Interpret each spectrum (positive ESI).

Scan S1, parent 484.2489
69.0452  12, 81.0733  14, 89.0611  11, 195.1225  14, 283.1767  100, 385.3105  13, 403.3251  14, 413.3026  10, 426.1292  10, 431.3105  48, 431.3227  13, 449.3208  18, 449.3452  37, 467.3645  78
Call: Low-mass fragments fit 69.0452 C3H5N2+. No formula scored well. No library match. RT 32 s.

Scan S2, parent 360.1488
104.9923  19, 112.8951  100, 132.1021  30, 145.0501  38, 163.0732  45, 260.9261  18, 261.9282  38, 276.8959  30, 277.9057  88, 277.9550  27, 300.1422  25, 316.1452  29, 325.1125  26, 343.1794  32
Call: Precursor loses H2O + NH3 to 325.1125. No formula scored well. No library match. RT 21 s.

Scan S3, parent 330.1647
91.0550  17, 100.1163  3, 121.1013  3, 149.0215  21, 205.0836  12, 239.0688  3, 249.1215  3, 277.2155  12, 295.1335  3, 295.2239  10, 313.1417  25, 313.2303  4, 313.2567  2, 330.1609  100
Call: Low-mass fragments fit 121.1013 C9H13+, 91.0550 C7H7+. Often a marker: 91.0550 (benzyl or tropylium); isomers are possible. No formula scored well. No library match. RT 27 s.

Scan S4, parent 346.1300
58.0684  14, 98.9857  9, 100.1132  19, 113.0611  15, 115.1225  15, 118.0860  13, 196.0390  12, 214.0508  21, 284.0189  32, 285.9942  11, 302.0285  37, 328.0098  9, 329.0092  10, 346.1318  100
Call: Low-mass fragments fit 118.0860 C5H12NO2+, 115.1225 C6H15N2+, 100.1132 C6H14N+. No formula scored well. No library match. RT 27 s.

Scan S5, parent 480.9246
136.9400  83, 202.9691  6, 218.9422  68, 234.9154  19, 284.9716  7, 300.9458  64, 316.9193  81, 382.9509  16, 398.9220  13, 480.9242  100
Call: Reads as inorganic or metal-containing ion. RT 25 s.

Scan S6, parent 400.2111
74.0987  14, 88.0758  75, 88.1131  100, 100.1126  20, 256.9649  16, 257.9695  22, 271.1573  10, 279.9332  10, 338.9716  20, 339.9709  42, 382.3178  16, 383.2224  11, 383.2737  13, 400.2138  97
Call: Low-mass fragments fit 100.1126 C6H14N+, 88.1131 C5H14N+, 88.0758 C4H10NO+. No formula scored well. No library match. RT 9 s.

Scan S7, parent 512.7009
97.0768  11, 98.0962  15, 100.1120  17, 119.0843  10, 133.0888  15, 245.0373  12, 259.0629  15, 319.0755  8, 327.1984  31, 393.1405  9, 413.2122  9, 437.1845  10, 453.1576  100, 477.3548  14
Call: Low-mass fragments fit 100.1120 C6H14N+, 98.0962 C6H12N+, 97.0768 C5H9N2+. No formula scored well. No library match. RT 38 s.

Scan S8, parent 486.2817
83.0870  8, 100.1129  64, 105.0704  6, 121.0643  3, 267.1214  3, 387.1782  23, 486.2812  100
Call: Low-mass fragments fit 105.0704 C8H9+, 100.1129 C6H14N+. Formula candidates: C21H45NO9P+ (79% of fragment height); C23H40N3O8+ (79% of fragment height). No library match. RT 28 s.

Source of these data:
Sample origin: Homo sapiens
Method: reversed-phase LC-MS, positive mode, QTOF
Material: plasma
Clinical group: scleroderma, high risk, borderline pulmonary pressures
Treatment: rest
Data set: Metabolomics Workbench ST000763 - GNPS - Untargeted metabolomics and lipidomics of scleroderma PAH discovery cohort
